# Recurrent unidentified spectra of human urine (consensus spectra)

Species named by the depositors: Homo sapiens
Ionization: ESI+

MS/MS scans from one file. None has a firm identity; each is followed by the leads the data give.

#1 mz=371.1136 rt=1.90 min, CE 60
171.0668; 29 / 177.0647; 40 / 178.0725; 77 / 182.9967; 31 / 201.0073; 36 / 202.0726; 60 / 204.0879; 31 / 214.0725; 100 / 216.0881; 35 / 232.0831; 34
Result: By mass alone: 171.0668 C9H7N4+. Ranked ion formulas (unconfirmed): C16H16ClN8O+ 0.27; C13H19N6O5S+ 0.17. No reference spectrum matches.

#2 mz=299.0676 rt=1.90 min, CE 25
136.0372; 25 "C5H7NNaO2+" / 186.0198; 100 "C5H9NNaO3S+" / 243.0179; 2 / 299.0677; 16 "C10H16N2NaO5S+ (precursor)"
Result: Ion C10H16N2NaO5S+, likely [M+Na]+ of C10H16N2O5S; structure open. Class: Carboxylic acids and derivatives. This ion alone may not settle the call.

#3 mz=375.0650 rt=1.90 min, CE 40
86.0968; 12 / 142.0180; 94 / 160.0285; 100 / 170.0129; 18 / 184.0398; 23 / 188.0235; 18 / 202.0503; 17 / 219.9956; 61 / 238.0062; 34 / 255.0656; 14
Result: By mass alone: 86.0968 C5H12N+. No formula scored well. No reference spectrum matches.

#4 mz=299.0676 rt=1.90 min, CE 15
136.0372; 19 "C5H7NNaO2+" / 186.0198; 95 "C5H9NNaO3S+" / 299.0676; 100 "C10H16N2NaO5S+ (precursor)"
Result: Ion C10H16N2NaO5S+, likely [M+Na]+ of C10H16N2O5S; structure open. Class: Carboxylic acids and derivatives. This ion alone may not settle the call.

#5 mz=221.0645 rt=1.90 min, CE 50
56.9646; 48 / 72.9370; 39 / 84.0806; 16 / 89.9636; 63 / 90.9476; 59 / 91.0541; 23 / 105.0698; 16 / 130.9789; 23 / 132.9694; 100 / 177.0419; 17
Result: By mass alone: 105.0698 C8H9+, 91.0541 C7H7+. Commonly read as 91.0541 (benzyl or tropylium), though other structures fit. No formula scored well. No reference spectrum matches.

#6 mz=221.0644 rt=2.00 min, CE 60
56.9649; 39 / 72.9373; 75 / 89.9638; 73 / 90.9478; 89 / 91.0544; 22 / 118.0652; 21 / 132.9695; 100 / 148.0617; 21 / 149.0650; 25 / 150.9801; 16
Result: By mass alone: 148.0617 C6H6N5+, 91.0544 C7H7+. Commonly read as 91.0544 (benzyl or tropylium), though other structures fit. No formula scored well. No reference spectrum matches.

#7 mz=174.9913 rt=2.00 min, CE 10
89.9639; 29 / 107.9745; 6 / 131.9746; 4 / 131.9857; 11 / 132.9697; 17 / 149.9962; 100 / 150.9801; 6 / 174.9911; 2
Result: Likely inorganic or metal-containing ion. This scan alone may not settle the call.

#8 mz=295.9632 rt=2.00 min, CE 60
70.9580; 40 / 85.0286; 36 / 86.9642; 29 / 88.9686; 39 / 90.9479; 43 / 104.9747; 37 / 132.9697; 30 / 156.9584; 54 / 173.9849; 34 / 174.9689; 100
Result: Likely inorganic or metal-containing ion.
